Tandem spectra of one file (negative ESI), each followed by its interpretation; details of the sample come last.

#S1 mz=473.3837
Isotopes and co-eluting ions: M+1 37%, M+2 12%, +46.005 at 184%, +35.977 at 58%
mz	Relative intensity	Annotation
473.3837	100.0	C27H53O6- (precursor)
219.0874	15.5	C9H15O6-
457.3569	5.8
Result: Best ion formula, uncertain: C27H53O6-. A better scan would help confirm this. Confidence 0.82. It comes off at 10.5 min.

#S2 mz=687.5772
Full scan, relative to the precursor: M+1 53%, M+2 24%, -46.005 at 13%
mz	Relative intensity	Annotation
641.5737	100.0	C39H77O6- (loss of CH2O2)
642.5741	37.5
643.5701	9.5
213.1844	7.7
Result: Best ion formula, uncertain: C40H79O8-. A better scan would help confirm this. Confidence 0.82. It comes off at 10.6 min.

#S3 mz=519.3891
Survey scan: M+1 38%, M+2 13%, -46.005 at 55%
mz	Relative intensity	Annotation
473.3842	100.0	C27H53O6- (loss of CH2O2)
474.3860	31.7
475.3892	9.1
189.0595	8.1
219.0886	6.5
457.3493	5.2
Result: Composition C28H55O8-; not identified further. A better scan would help confirm this. Confidence 0.96. It comes off at 10.6 min.

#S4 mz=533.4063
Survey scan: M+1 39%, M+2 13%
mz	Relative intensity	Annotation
473.3849	100.0	C27H53O6- (loss of C2H4O2)
474.3873	32.7
475.3825	7.3
457.3503	2.6
474.5238	2.2
374.2533	2.1
443.8978	1.8
280.8282	1.6
Result: Best ion formula, uncertain: C29H57O8-. Another ion of the same compound would help confirm this. Confidence 0.72. It comes off at 10.6 min.

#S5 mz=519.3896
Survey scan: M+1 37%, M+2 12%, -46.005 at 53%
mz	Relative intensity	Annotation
473.3858	100.0	C27H53O6- (loss of CH2O2)
474.3863	33.4
475.3774	4.7
475.3896	4.7
Result: Best ion formula, uncertain: C28H55O8-. A better scan would help confirm this. Confidence 0.84. It comes off at 10.6 min.

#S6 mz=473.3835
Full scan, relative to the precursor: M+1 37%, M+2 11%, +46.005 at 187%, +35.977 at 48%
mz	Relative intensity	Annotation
473.3840	100.0	C27H53O6- (precursor)
457.3529	20.6	C26H49O6- (loss of CH4)
387.2781	17.9
219.0865	10.5	C9H15O6-
195.1427	5.3
Result: Best ion formula, uncertain: C27H53O6-. A better scan would help confirm this. Confidence 0.82. It comes off at 10.6 min.

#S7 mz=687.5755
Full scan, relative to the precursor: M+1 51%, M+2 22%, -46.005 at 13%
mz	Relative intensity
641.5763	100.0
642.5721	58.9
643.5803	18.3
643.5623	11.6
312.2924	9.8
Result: Likely inorganic or metal-containing ion. Confidence 0.80. It comes off at 10.6 min.

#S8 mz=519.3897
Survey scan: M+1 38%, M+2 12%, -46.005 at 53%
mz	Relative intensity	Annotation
473.3853	100.0	C27H53O6- (loss of CH2O2)
474.3867	60.6
475.3872	15.8
161.0926	6.2
474.3056	5.7
Result: Best ion formula, uncertain: C28H55O8-. A better scan would help confirm this. Confidence 0.84. It comes off at 10.6 min.

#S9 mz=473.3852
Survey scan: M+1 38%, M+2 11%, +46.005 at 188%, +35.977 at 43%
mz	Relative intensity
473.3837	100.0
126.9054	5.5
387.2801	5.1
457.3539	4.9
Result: Best ion formula, uncertain: C27H53O6-. A better scan would help confirm this. It comes off at 10.6 min.

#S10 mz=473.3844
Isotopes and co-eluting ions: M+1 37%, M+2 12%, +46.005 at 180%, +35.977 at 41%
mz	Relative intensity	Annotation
473.3836	100.0	C27H53O6- (precursor)
219.0873	9.6	C9H15O6-
457.3536	6.3	C26H49O6- (loss of CH4)
458.3520	5.4
Result: Composition C27H53O6-; not identified further. A better scan would help confirm this. Confidence 0.92. It comes off at 10.7 min.

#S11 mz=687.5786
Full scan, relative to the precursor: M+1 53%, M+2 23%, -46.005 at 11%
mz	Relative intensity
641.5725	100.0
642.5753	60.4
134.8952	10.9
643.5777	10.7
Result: Likely inorganic or metal-containing ion. Confidence 0.80. It comes off at 10.7 min.

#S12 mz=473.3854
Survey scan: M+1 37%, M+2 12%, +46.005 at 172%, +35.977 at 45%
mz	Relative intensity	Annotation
473.3842	100.0	C27H53O6- (precursor)
219.0875	25.2	C9H15O6-
457.3500	9.0
387.2742	8.0	C21H39O6- (loss of C6H14)
Result: Composition C27H53O6-; not identified further. A better scan would help confirm this. Confidence 0.92. It comes off at 10.7 min.

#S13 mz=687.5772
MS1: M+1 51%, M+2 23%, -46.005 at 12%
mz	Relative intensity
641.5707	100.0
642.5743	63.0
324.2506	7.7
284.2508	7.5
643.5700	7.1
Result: Likely inorganic or metal-containing ion. Confidence 0.80. It comes off at 10.7 min.

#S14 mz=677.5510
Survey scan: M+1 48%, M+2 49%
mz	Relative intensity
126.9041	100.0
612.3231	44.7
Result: Likely inorganic or metal-containing ion. A better scan would help confirm this. Confidence 0.78. It comes off at 10.8 min.

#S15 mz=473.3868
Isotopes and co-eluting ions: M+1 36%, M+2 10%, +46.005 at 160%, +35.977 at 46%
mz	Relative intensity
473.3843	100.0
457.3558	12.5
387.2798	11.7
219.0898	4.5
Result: Composition C27H53O6-; not identified further. A better scan would help confirm this. It comes off at 10.8 min.

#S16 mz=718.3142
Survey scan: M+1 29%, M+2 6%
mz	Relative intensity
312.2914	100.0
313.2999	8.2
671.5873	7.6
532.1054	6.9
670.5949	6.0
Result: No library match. Tentative formulas, best first: C42H44N3O8- 0.15. It comes off at 10.8 min.

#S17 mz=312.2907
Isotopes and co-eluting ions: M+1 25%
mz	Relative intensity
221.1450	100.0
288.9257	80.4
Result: Best ion formula, uncertain: C19H38NO2-. A better scan would help confirm this. It comes off at 10.8 min.

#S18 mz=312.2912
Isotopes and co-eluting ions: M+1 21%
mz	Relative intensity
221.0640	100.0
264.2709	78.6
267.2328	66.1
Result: Best ion formula, uncertain: C19H38NO2-. It comes off at 10.8 min.

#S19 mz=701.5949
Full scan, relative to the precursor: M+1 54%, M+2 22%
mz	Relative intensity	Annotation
641.5722	100.0	C39H77O6- (loss of C2H4O2)
642.5743	40.5
643.5734	12.7
312.2917	10.9
227.2024	8.6	C14H27O2-
642.5081	3.1
Result: Best ion formula, uncertain: C41H81O8-. Another ion of the same compound would help confirm this. Confidence 0.53. It comes off at 10.8 min.

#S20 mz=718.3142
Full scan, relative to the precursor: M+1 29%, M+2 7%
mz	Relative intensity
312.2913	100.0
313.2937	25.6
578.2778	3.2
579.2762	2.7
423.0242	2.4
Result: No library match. No formula scored well. It comes off at 10.8 min.

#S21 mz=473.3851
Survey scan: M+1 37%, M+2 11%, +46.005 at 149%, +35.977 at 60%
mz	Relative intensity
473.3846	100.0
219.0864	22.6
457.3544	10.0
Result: Best ion formula, uncertain: C27H53O6-. Another ion of the same compound would help confirm this. It comes off at 10.8 min.

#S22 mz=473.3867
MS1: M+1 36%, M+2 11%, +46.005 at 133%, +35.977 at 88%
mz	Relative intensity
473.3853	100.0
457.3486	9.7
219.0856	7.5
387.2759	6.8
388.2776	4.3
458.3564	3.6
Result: Best ion formula, uncertain: C27H53O6-. Another ion of the same compound would help confirm this. It comes off at 11.0 min.

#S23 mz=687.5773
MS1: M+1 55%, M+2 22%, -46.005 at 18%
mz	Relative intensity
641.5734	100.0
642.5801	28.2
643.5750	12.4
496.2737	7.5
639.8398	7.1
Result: Likely inorganic or metal-containing ion. Confidence 0.80. It comes off at 11.0 min.

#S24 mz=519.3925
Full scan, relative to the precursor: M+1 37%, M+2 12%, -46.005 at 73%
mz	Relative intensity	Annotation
473.3851	100.0	C27H53O6- (loss of CH2O2)
474.3881	34.6
423.4199	12.6
475.3886	7.6
473.3566	5.7
Result: Best ion formula, uncertain: C28H55O8-. A better scan would help confirm this. Confidence 0.80. It comes off at 11.0 min.

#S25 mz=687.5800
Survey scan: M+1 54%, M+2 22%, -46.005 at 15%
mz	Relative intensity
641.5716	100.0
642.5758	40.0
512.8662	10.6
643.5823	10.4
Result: Likely inorganic or metal-containing ion. Confidence 0.80. It comes off at 11.1 min.

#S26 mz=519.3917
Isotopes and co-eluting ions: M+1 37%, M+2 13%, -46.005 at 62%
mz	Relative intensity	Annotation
473.3859	100.0	C27H53O6- (loss of CH2O2)
474.3874	45.2
475.3828	7.0
423.4262	5.1
Result: Best ion formula, uncertain: C28H55O8-. A better scan would help confirm this. Confidence 0.80. It comes off at 11.1 min.

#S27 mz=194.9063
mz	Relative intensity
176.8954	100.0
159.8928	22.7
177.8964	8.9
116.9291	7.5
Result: Likely inorganic or metal-containing ion. Confidence 0.80. It comes off at 11.9 min.

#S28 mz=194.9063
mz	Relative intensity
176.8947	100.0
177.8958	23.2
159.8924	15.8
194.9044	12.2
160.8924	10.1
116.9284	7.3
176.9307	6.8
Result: Likely inorganic or metal-containing ion. Confidence 0.80. It comes off at 11.9 min.

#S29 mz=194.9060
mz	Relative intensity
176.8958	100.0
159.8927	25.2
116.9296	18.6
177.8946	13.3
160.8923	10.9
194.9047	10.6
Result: Likely inorganic or metal-containing ion. Confidence 0.80. It comes off at 11.9 min.

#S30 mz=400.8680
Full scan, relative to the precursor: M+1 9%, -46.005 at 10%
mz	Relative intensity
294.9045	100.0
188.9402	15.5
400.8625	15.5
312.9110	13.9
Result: Likely inorganic or metal-containing ion. Confidence 0.80. It comes off at 11.9 min.

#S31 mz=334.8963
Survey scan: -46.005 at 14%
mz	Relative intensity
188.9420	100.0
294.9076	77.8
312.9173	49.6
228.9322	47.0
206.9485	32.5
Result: Likely inorganic or metal-containing ion. Confidence 0.80. It comes off at 11.9 min.

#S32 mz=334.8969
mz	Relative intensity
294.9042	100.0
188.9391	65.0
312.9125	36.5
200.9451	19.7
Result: Likely inorganic or metal-containing ion. Confidence 0.80. It comes off at 12.0 min.

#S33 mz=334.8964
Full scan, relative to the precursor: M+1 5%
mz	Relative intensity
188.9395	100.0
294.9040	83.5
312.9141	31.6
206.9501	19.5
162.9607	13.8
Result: Likely inorganic or metal-containing ion. Confidence 0.80. It comes off at 12.0 min.

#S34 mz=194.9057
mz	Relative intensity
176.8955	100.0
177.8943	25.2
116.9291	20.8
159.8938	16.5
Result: Likely inorganic or metal-containing ion. Confidence 0.80. It comes off at 12.0 min.

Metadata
MS platform: Bruker timsTOF
Study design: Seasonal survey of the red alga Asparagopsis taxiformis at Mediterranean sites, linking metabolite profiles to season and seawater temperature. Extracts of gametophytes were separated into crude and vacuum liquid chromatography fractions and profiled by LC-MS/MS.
Run type: blank
Data set: Seasonal Signatures in Asparagopsis taxiformis (Rhodophyta) Holobiont: Linking Epiphytic Microbial Communities, Metabolite Profiles, and Bioactivity
Accession: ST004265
